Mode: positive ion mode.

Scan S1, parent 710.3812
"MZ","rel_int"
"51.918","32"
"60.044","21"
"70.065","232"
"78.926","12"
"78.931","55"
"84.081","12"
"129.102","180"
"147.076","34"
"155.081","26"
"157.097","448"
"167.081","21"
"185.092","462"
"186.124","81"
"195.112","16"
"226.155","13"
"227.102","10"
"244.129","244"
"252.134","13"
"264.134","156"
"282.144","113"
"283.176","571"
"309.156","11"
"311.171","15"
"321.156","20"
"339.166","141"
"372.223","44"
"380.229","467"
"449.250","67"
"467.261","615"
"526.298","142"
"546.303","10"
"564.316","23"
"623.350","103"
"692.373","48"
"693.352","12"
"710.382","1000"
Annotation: Assigned ions: 283.176 C13H23N4O3+, 185.092 C8H13N2O3+. C31H52N9O10+; most likely C31H51N9O10 as [M+H]+. No structure assigned. (p = 0.85). Elutes at 6.6 min.
Ranked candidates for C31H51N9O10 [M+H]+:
  NCCCCC(NC(=O)CNC(=O)C1CCCN1C(=O)C1CCCN1C(=O)C(N)CO)C(=O)N1CCCC1C(=O)NC(CCC(N)=O)C(=O)O (in silico) 19%
  other 81%

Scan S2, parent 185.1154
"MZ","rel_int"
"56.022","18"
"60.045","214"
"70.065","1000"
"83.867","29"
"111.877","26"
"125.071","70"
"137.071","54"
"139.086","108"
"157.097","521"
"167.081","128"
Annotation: Fragments with one fitting formula: 157.097 C7H13N2O2+, 139.086 C7H11N2O+, 125.071 C6H9N2O+. Elutes at 6.2 min.

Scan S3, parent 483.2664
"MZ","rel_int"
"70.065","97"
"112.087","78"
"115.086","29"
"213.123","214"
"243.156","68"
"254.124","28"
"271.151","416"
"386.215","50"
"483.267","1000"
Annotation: Fragments with one fitting formula: 115.086 C5H11N2O+, 112.087 C5H10N3+, 70.065 C4H8N+. Possible markers: 70.065 (proline immonium). Formula candidates: C20H35N8O6+, score 0.11. Elutes at 6.5 min.

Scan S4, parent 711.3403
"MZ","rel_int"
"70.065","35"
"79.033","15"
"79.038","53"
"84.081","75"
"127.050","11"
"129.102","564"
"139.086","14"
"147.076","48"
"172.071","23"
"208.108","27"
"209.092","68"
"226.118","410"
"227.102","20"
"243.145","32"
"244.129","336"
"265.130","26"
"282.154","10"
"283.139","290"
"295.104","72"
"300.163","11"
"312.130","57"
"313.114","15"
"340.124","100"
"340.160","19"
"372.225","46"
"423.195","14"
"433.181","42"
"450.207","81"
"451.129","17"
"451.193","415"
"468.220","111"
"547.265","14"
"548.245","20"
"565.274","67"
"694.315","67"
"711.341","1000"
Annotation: Neutral losses: NH3 to 694.315. Fragments with one fitting formula: 147.076 C5H11N2O3+, 129.102 C6H13N2O+, 84.081 C5H10N+. Formula candidates: C37H51N4O8S+, score 0.23. Elutes at 6.5 min.

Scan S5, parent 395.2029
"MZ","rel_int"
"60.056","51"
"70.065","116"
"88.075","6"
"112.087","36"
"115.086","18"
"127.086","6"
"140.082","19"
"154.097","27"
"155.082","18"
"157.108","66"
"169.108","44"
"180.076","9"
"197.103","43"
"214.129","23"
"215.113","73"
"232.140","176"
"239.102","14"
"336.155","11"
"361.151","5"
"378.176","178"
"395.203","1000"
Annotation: Neutral losses: NH3 to 378.176. Main product ions: 378.176 C17H24N5O5+, 232.140 C8H18N5O3+. Tentatively Arg-Gly-Tyr, NC(N)=NCCCC(N)C(=O)NCC(=O)NC(Cc1ccc(O)cc1)C(=O)O or a related isomer (C17H26N6O5, [M+H]+). (p = 0.54). Elutes at 6.5 min.
Ranked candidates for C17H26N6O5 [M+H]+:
  Arg-Gly-Tyr, NC(N)=NCCCC(N)C(=O)NCC(=O)NC(Cc1ccc(O)cc1)C(=O)O 54%
  other 46%

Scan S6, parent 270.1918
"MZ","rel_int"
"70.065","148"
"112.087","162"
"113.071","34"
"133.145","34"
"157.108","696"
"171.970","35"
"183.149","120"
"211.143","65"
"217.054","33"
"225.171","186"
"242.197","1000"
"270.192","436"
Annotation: Neutral losses: CO to 242.197, CH3NO to 225.171. Peaks explained: 242.197 C11H24N5O+, 225.171 C11H21N4O+, 157.108 C6H13N4O+, 112.087 C5H10N3+. Tentative composition C12H24N5O2+. Class: Carboxylic acids and derivatives. (p = 0.83). Elutes at 5.9 min.

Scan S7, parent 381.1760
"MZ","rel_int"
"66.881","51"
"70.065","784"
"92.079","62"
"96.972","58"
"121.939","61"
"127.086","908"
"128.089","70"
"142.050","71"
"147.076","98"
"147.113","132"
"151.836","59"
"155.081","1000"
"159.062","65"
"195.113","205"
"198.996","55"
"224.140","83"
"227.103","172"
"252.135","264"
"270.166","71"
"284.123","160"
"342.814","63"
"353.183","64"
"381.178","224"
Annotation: Neutral losses: C5H7NO3 to 252.135. Fragments: 155.081 C7H11N2O2+, 127.086 C6H11N2O+. Tentative composition C17H25N4O6+. (p = 0.75). Elutes at 6.5 min.

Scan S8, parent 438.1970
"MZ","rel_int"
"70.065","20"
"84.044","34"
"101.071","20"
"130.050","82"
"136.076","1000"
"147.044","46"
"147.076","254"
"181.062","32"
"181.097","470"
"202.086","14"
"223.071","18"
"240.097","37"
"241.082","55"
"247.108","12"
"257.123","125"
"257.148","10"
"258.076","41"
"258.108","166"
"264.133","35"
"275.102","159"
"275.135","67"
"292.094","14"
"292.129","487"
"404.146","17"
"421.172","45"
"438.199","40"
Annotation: Fragment formulas: 292.129 C14H18N3O4+, 275.102 C14H15N2O4+, 258.108 C10H16N3O5+, 181.097 C9H13N2O2+, 147.076 C5H11N2O3+, 136.076 C8H10NO+. Tentatively Tyr-Gln-Gln, NC(=O)CCC(NC(=O)C(CCC(N)=O)NC(=O)C(N)Cc1ccc(O)cc1)C(=O)O or a related isomer (C19H27N5O7, [M+H]+). Class: Polypeptides. (p = 0.69). Elutes at 6.4 min.
Ranked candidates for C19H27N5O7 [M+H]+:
  Tyr-Gln-Gln, NC(=O)CCC(NC(=O)C(CCC(N)=O)NC(=O)C(N)Cc1ccc(O)cc1)C(=O)O 69%
  other 31%

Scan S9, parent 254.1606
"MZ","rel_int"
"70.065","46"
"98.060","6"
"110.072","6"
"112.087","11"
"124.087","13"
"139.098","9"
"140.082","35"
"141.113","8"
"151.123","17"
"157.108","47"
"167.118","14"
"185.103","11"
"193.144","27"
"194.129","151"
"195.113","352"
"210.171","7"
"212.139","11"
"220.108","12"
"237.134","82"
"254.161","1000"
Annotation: Neutral losses: NH3 to 237.134. Tentatively Verpacamide A, NC(N)=NCCCC1NC(=O)C2CCCN2C1=O or a related isomer (C11H19N5O2, [M+H]+). Class: Carboxylic acids and derivatives. (p = 0.58). Elutes at 6.3 min.
Ranked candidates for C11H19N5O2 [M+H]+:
  Verpacamide A, NC(N)=NCCCC1NC(=O)C2CCCN2C1=O 58%
  other 42%

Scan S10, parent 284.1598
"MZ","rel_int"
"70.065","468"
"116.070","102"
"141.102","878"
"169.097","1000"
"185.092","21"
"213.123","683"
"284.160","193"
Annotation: Main product ions: 213.123 C10H17N2O3+, 169.097 C8H13N2O2+, 141.102 C7H13N2O+, 116.070 C5H10NO2+, 70.065 C4H8N+. [M+H]+ of C13H21N3O4; probably Ala-Pro-Pro, CC(N)C(=O)N1CCCC1C(=O)N1CCCC1C(=O)O or a near isomer. (p = 0.77). Elutes at 6.6 min.
Ranked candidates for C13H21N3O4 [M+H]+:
  Ala-Pro-Pro, CC(N)C(=O)N1CCCC1C(=O)N1CCCC1C(=O)O 77%
  other 23%

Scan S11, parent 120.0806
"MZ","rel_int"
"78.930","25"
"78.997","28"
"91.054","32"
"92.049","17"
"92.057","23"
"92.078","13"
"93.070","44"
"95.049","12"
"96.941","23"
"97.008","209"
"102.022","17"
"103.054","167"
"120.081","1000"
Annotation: Neutral losses: NH3 to 103.054, HCN to 93.070. Main product ions: 103.054 C8H7+, 93.070 C7H9+, 92.049 C6H6N+, 91.054 C7H7+. Ion formula C8H10N+; adduct and structure open. Elutes at 6.3 min.

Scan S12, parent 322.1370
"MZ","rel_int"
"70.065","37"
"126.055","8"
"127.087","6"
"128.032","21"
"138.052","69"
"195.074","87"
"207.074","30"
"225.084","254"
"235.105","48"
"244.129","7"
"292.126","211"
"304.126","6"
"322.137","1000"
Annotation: Neutral losses: CH2O to 292.126. Fragments: 292.126 C12H19N3NaO4+, 235.105 C10H16N2NaO3+, 225.084 C8H14N2NaO4+, 195.074 C7H12N2NaO3+, 138.052 C5H9NNaO2+, 70.065 C4H8N+. [M+Na]+ of C13H21N3O5; probably Ser-Pro-Pro, NC(CO)C(=O)N1CCCC1C(=O)N1CCCC1C(=O)O or a near isomer. (p = 0.71). Elutes at 6.6 min.
Ranked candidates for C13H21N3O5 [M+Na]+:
  Ser-Pro-Pro, NC(CO)C(=O)N1CCCC1C(=O)N1CCCC1C(=O)O 71%
  other 29%

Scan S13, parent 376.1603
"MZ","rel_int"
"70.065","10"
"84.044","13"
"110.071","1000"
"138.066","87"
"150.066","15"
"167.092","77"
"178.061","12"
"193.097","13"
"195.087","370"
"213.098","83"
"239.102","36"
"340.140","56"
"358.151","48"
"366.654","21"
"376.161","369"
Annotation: Peaks explained: 195.087 C8H11N4O2+, 138.066 C6H8N3O+, 110.071 C5H8N3+. Tentatively NC(Cc1cnc[nH]1)C(=O)NCC(=O)NC(Cc1ccc(O)cc1)C(=O)O or a related isomer (C17H21N5O5, [M+H]+). Class: Polypeptides. (p = 0.52). Elutes at 5.6 min.
Ranked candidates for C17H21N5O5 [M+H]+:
  NC(Cc1cnc[nH]1)C(=O)NCC(=O)NC(Cc1ccc(O)cc1)C(=O)O 36%
  other 64%

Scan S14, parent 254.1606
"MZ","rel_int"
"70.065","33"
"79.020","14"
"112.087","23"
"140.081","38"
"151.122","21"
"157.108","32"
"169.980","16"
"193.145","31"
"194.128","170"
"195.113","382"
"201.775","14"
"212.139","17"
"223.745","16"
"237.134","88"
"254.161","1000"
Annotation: Neutral losses: NH3 to 237.134. Main product ions: 237.134 C11H17N4O2+, 195.113 C10H15N2O2+, 194.128 C10H16N3O+, 140.081 C6H10N3O+. Tentatively Verpacamide A, NC(N)=NCCCC1NC(=O)C2CCCN2C1=O or a related isomer (C11H19N5O2, [M+H]+). Class: Carboxylic acids and derivatives. (p = 0.57). Elutes at 5.6 min.
Ranked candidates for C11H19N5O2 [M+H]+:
  Verpacamide A, NC(N)=NCCCC1NC(=O)C2CCCN2C1=O 57%
  other 43%

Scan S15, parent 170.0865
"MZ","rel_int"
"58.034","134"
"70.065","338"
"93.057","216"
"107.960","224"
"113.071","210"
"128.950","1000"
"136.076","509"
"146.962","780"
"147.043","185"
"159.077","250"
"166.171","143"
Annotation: Unassigned. Elutes at 6.3 min.

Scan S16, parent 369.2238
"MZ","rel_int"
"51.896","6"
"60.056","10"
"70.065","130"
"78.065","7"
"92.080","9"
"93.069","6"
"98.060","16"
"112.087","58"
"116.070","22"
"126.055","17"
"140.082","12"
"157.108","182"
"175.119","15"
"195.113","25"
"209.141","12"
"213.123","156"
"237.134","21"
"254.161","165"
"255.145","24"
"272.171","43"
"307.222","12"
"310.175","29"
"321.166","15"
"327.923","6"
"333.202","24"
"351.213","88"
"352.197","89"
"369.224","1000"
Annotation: Neutral losses: NH3 to 352.197, H2O to 351.213, 2 H2O to 333.202. Peaks explained: 352.197 C16H26N5O4+, 351.213 C16H27N6O3+, 254.161 C11H20N5O2+, 213.123 C10H17N2O3+, 157.108 C6H13N4O+, 70.065 C4H8N+. [M+H]+ of C16H28N6O4; probably H-arg-pro-pro-oh sulfate salt, NC(N)=NCCCC(N)C(=O)N1CCCC1C(=O)N1CCCC1C(=O)O or a near isomer. Class: Polypeptides. (p = 0.77). Elutes at 6.6 min.
Ranked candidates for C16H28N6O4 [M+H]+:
  H-arg-pro-pro-oh sulfate salt, NC(N)=NCCCC(N)C(=O)N1CCCC1C(=O)N1CCCC1C(=O)O 77%
  other 23%

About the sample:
Species: Homo sapiens
Method: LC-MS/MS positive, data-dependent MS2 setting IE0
Material: saliva
Dataset: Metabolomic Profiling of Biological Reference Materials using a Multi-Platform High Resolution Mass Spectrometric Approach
Keywords: Metabolomics, Biofluid
Accession: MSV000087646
